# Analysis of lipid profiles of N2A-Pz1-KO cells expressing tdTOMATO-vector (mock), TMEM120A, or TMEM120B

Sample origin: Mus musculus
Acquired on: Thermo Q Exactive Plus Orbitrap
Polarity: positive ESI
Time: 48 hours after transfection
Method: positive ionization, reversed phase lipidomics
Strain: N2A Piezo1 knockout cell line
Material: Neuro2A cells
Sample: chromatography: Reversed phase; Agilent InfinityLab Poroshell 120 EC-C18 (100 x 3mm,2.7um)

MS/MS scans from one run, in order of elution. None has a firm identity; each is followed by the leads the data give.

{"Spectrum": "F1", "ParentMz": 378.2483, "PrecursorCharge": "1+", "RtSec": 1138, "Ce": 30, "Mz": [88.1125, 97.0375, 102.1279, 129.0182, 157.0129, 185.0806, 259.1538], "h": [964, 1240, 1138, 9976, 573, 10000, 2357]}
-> [M+NH4]+ of C18H32O7; probably Tributyl citrate, CCCCOC(=O)CC(O)(CC(=O)OCCCC)C(=O)OCCCC or a near isomer. Likely class: Carboxylic acids and derivatives.
Peak formulas, by exact mass: 259.1538 = C13H23O5+ (loss of C5H13NO2) | 185.0806 = C9H13O4+ (loss of C9H23NO3) | 157.0129 = C6H5O5+ | 129.0182 = C5H5O4+
Structure candidates for C18H32O7 [M+NH4]+, most likely first: 0.40 Tributyl citrate, CCCCOC(=O)CC(O)(CC(=O)OCCCC)C(=O)OCCCC | 0.04 tris(2-methylpropyl) 2-hydroxypropane-1,2,3-tricarboxylate, CC(C)COC(=O)CC(O)(CC(=O)OCC(C)C)C(=O)OCC(C)C | 0.56 something else

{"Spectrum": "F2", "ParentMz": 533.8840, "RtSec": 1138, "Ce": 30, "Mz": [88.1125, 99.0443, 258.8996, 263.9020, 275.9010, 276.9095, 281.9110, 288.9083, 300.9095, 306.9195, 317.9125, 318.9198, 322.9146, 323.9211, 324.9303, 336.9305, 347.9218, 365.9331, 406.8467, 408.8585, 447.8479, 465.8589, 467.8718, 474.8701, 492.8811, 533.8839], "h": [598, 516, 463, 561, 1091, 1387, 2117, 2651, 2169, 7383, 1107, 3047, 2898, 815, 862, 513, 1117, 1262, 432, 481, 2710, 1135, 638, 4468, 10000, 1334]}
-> Likely inorganic or metal-containing ion.

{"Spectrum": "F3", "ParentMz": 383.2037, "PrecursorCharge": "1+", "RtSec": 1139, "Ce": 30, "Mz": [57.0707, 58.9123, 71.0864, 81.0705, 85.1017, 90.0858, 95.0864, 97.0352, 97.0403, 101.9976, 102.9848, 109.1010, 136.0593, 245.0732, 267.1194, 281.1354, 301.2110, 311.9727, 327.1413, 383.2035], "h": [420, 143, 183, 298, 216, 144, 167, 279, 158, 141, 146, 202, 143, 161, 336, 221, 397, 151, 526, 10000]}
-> The ion is C18H32NaO7+. A better scan would help confirm this.

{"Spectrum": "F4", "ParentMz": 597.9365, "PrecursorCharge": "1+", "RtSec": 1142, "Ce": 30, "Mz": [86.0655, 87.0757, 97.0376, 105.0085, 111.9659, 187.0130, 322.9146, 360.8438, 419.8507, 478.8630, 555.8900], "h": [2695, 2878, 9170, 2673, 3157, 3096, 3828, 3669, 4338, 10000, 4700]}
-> Likely inorganic or metal-containing ion. A better scan would help confirm this.

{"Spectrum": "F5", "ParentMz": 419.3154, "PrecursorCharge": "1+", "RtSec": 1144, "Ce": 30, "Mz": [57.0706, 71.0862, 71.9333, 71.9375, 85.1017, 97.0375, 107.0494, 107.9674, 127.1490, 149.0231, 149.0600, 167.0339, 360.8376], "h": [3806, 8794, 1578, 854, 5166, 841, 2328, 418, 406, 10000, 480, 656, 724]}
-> Likely formula C26H42O4 ([M+H]+, ion C26H43O4+).
Peak formulas, by exact mass: 167.0339 = C8H7O4+ | 149.0600 = C9H9O2+ | 149.0231 = C8H5O3+ | 127.1490 = C9H19+ | 107.0494 = C7H7O+ | 85.1017 = C6H13+ | 71.0862 = C5H11+ | 57.0706 = C4H9+
Structure candidates for C26H42O4 [M+H]+, most likely first: 0.30 Diisononyl phthalate, CC(C)CCCCCCOC(=O)c1ccccc1C(=O)OCCCCCCC(C)C | 0.05 Bis(3,5,5-trimethylhexyl) phthalate, CC(CCOC(=O)c1ccccc1C(=O)OCCC(C)CC(C)(C)C)CC(C)(C)C | 0.03 bis(2,4-dimethylheptyl) benzene-1,2-dicarboxylate, CCCC(C)CC(C)COC(=O)c1ccccc1C(=O)OCC(C)CC(C)CCC | 0.62 something else

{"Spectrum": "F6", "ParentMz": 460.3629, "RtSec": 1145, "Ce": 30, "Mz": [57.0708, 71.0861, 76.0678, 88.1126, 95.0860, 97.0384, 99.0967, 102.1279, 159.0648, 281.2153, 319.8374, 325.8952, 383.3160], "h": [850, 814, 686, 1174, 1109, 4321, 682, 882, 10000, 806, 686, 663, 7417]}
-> Best ion formula, uncertain: C25H50NO6+.
Peak formulas, by exact mass: 383.3160 = C23H43O4+ (loss of C2H7NO2) | 159.0648 = C7H11O4+ | 95.0860 = C7H11+ | 71.0861 = C5H11+ | 57.0708 = C4H9+

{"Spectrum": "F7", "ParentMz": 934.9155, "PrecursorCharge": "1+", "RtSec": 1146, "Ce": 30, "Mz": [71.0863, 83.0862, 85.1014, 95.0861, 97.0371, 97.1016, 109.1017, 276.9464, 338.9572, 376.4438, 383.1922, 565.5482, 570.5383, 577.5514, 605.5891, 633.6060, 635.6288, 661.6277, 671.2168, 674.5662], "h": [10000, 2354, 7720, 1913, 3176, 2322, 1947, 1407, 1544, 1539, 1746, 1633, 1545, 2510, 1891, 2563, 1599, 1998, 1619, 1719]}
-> Small ions: 109.1017 C8H13+, 97.1016 C7H13+, 95.0861 C7H11+, 85.1014 C6H13+, 83.0862 C6H11+.

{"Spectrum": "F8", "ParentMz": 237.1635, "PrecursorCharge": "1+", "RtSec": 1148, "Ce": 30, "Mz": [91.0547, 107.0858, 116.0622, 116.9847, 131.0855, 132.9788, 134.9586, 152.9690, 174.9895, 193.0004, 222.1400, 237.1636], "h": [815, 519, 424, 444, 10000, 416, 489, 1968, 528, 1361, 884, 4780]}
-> Best ion formula, uncertain: C18H21+.
Peak formulas, by exact mass: 237.1636 = C18H21+ precursor | 131.0855 = C10H11+ (loss of C8H10) | 107.0858 = C8H11+ (loss of C10H10) | 91.0547 = C7H7+ (loss of C11H14)
Structure candidates for C18H22O [M+H-H2O]+, most likely first: 0.21 1,1-bis(3,5-dimethylphenyl)ethanol, Cc1cc(C)cc(C(C)(O)c2cc(C)cc(C)c2)c1 | 0.04 1,1-bis(2,5-dimethylphenyl)ethanol, Cc1ccc(C)c(C(C)(O)c2cc(C)ccc2C)c1 | 0.04 1,1-bis(2,6-dimethylphenyl)ethanol, Cc1cccc(C)c1C(C)(O)c1c(C)cccc1C | 0.71 something else

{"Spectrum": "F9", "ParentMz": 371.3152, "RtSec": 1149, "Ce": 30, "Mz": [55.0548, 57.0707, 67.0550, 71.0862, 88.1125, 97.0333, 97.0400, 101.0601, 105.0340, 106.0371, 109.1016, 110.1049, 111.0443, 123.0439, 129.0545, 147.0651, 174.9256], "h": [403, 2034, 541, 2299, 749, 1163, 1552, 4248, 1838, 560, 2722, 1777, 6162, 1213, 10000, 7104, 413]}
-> Tentatively Di(2-ethylhexyl) adipate, CCCCC(CC)COC(=O)CCCCC(=O)OCC(CC)CCCC (C22H42O4, [M+H]+). Likely class: Fatty Acyls.
Peak formulas, by exact mass: 147.0651 = C6H11O4+ | 129.0545 = C6H9O3+ | 123.0439 = C7H7O2+ | 111.0443 = C6H7O2+ | 109.1016 = C8H13+ | 105.0340 = C7H5O+ | 101.0601 = C5H9O2+ | 71.0862 = C5H11+ | 67.0550 = C5H7+ | 57.0707 = C4H9+ | 55.0548 = C4H7+
Structure candidates for C22H42O4 [M+H]+, most likely first: 0.69 Di(2-ethylhexyl) adipate, CCCCC(CC)COC(=O)CCCCC(=O)OCC(CC)CCCC | 0.31 something else

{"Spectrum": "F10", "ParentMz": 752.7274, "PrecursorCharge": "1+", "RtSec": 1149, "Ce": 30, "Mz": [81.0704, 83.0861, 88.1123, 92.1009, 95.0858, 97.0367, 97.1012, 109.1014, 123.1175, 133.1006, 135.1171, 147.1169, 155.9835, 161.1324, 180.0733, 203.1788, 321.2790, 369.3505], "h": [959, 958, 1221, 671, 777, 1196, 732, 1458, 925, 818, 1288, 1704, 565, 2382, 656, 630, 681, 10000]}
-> The ion is C51H94NO2+.

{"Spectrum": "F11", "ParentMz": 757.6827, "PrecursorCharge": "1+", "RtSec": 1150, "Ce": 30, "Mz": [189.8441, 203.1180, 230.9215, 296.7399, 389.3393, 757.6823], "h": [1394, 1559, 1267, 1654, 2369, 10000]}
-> The ion is C51H90NaO2+. Another ion of the same compound would help confirm this.

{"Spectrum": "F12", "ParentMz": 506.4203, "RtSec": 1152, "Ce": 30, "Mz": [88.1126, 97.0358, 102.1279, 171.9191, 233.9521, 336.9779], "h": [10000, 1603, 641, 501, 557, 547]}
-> Ranked ion formulas (unconfirmed): C31H56NO4+, score 0.74. Under C31H56NO4+: assigned ions: 102.1279 C6H16N+, 88.1126 C5H14N+.

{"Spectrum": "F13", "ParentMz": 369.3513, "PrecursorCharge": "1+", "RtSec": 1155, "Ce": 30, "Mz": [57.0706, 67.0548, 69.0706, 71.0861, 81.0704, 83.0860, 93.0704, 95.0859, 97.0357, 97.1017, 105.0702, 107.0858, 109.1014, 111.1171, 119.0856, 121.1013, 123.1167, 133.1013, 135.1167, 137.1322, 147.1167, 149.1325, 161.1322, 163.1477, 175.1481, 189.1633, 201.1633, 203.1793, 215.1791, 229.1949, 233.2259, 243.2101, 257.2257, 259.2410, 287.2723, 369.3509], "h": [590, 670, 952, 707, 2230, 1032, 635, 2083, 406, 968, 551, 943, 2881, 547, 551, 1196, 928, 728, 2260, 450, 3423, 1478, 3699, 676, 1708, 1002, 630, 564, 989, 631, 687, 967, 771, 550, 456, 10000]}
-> [M+H-2H2O]+ of C27H48O2; a weak lead is 5-beta-cholestan-3-beta,6-beta-diol, CC(C)CCCC(C)C1CCC2C3CC(O)C4CC(O)CCC4(C)C3CCC12C or something close to it. Likely class: Steroids and steroid derivatives.
Peak formulas, by exact mass: 369.3509 = C27H45+ precursor | 229.1949 = C17H25+ (loss of C10H20) | 215.1791 = C16H23+ (loss of C11H22) | 203.1793 = C15H23+ (loss of C12H22) | 201.1633 = C15H21+ (loss of C12H24) | 189.1633 = C14H21+ (loss of C13H24) | 175.1481 = C13H19+ (loss of C14H26) | 163.1477 = C12H19+ | 161.1322 = C12H17+ | 149.1325 = C11H17+ | 147.1167 = C11H15+ | 137.1322 = C10H17+ | 135.1167 = C10H15+ | 133.1013 = C10H13+ | 123.1167 = C9H15+ | 121.1013 = C9H13+ | 119.0856 = C9H11+ | 111.1171 = C8H15+ | 109.1014 = C8H13+ | 107.0858 = C8H11+ | 105.0702 = C8H9+ | 97.1017 = C7H13+ | 95.0859 = C7H11+ | 93.0704 = C7H9+ | 83.0860 = C6H11+ | 81.0704 = C6H9+ | 71.0861 = C5H11+ | 69.0706 = C5H9+ | 67.0548 = C5H7+ | 57.0706 = C4H9+
Structure candidates, most likely first: 0.30 Cholesterol, CC(C)CCCC(C)C1CCC2C3CC=C4CC(O)CCC4(C)C3CCC12C as [M+H-H2O]+ | 0.05 5-beta-cholestan-3-beta,6-beta-diol, CC(C)CCCC(C)C1CCC2C3CC(O)C4CC(O)CCC4(C)C3CCC12C as [M+H-2H2O]+ | 0.65 something else

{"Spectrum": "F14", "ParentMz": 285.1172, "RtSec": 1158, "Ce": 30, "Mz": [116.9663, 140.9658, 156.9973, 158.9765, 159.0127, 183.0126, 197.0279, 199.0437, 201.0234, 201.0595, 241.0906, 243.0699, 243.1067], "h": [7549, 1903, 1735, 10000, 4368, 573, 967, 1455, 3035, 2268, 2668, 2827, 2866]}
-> Not annotated. The spectrum may be mixed.

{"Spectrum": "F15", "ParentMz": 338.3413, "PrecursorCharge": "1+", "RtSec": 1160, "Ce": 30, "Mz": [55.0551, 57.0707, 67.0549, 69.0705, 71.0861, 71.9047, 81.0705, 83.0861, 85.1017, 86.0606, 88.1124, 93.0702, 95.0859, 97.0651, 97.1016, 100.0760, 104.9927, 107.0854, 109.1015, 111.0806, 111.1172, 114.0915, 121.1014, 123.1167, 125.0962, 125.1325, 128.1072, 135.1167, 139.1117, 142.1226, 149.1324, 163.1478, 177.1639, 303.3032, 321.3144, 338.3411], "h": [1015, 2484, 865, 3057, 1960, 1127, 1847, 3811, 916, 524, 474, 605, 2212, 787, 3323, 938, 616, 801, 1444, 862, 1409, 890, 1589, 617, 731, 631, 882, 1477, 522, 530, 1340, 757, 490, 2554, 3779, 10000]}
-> Likely formula C22H43NO ([M+H]+, ion C22H44NO+). Likely class: Fatty Acyls.
Peak formulas, by exact mass: 338.3411 = C22H44NO+ precursor | 177.1639 = C13H21+ (loss of C9H23NO) | 163.1478 = C12H19+ (loss of C10H25NO) | 149.1324 = C11H17+ (loss of C11H27NO) | 142.1226 = C8H16NO+ (loss of C14H28) | 139.1117 = C9H15O+ (loss of C13H29N) | 135.1167 = C10H15+ | 128.1072 = C7H14NO+ | 125.1325 = C9H17+ | 125.0962 = C8H13O+ | 123.1167 = C9H15+ | 121.1014 = C9H13+ | 114.0915 = C6H12NO+ | 111.1172 = C8H15+ | 111.0806 = C7H11O+ | 109.1015 = C8H13+ | 107.0854 = C8H11+ | 100.0760 = C5H10NO+ | 97.1016 = C7H13+ | 97.0651 = C6H9O+ | 95.0859 = C7H11+ | 93.0702 = C7H9+ | 88.1124 = C5H14N+ | 86.0606 = C4H8NO+ | 85.1017 = C6H13+ | 83.0861 = C6H11+ | 81.0705 = C6H9+ | 71.0861 = C5H11+ | 69.0705 = C5H9+ | 67.0549 = C5H7+ | 57.0707 = C4H9+ | 55.0551 = C4H7+
